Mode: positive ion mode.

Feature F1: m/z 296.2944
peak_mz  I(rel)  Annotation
57.0707  6  C4H9+
67.0549  3  C5H7+
69.0706  5  C5H9+
71.0864  7  C5H11+
81.0708  7  C6H9+
83.0864  8  C6H11+
85.1017  4  C6H13+
93.0706  2  C7H9+
95.0862  8  C7H11+
97.1019  7  C7H13+ (C12H25NO lost)
99.0813  6  C6H11O+ (C13H27N lost)
107.0863  2  C8H11+ (C11H27NO lost)
109.1017  5  C8H13+ (C11H25NO lost)
111.1174  4  C8H15+ (C11H23NO lost)
113.0965  4  C7H13O+ (C12H25N lost)
121.1012  4  C9H13+ (C10H25NO lost)
123.1169  3  C9H15+ (C10H23NO lost)
125.0963  2  C8H13O+ (C11H25N lost)
133.1012  3  C10H13+ (C9H25NO lost)
135.1170  5  C10H15+ (C9H23NO lost)
147.1176  2  C11H15+ (C8H23NO lost)
149.1330  3  C11H17+ (C8H21NO lost)
163.1482  2
197.1084  3
213.8897  2
231.9021  2
254.2846  2  C17H36N+ (C2H2O lost)
256.2636  5
261.2215  2
265.0199  2
278.2205  3
279.2317  3
279.2683  2
281.0517  17
283.0311  4
296.2962  100  C19H38NO+ precursor
Annotation: Ion formula probably C19H38NO+. This spectrum alone may not be enough to confirm it. RT = 830 s

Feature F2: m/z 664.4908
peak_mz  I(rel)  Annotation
55.0551  4  C4H7+
57.0707  30  C4H9+
59.0498  3
60.0453  12  C2H6NO+
67.0551  9  C5H7+
69.0707  24  C5H9+
71.0863  27  C5H11+
81.0706  31  C6H9+
83.0863  23  C6H11+
85.1020  16  C6H13+
95.0862  40  C7H11+
97.1019  20  C7H13+
109.1018  27  C8H13+
111.1175  19  C8H15+
123.1173  19  C9H15+
125.1329  7  C9H17+
137.1329  12  C10H17+
151.1483  7  C11H19+
184.0740  11  C5H15NO4P+
207.2116  6  C15H27+
225.2217  11  C15H29O+
262.2529  5
264.2687  4
268.2639  10  C17H34NO+
280.2637  4
282.2799  5  C18H36NO+
299.2586  9  C18H35O3+
495.2650  3
496.2711  6
522.5259  26  C34H68NO2+ (CH3O6P lost)
523.4605  100
523.5366  24
577.4659  7
646.4846  3
646.6122  5
664.4963  19  C35H71NO8P+ precursor
Annotation: Probably PE 30:0, C35H70NO8P, as [M+H]+. A better scan would help confirm this. RT = 830 s

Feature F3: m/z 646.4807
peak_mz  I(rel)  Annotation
57.0705  8  C4H9+
60.0452  7  C2H6NO+
67.0552  4  C5H7+
69.0704  6  C5H9+
71.0865  6  C5H11+
81.0703  13  C6H9+
89.0602  5
95.0859  16  C7H11+
97.1017  6  C7H13+
107.0862  5  C8H11+
109.1015  7  C8H13+
111.1170  4  C8H15+
123.1168  6  C9H15+
135.1163  3
142.1710  3
156.9908  3
184.0726  4
213.9303  7
250.2519  10
252.2697  18  C17H34N+
262.2534  72  C18H32N+
264.2690  100  C18H34N+
271.2250  4
278.2839  18
280.2630  12
282.2791  14
285.2439  17  C17H33O3+
297.2426  5
299.2578  8
306.1406  4
421.2503  3
491.8144  3
Annotation: Ion formula probably C35H69NO7P+. This ion alone may not settle the call. RT = 831 s

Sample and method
Source given for the study: cereal vinegar sediment (food)
Instrument: Q Exactive HF-X
Study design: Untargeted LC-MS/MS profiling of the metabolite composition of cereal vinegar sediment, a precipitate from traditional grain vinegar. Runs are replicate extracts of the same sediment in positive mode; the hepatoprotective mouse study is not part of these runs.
Run details: method: positive mode, HSS T3, Q Exactive HF-X; material: cereal vinegar sediment; extract: 80% methanol
Study: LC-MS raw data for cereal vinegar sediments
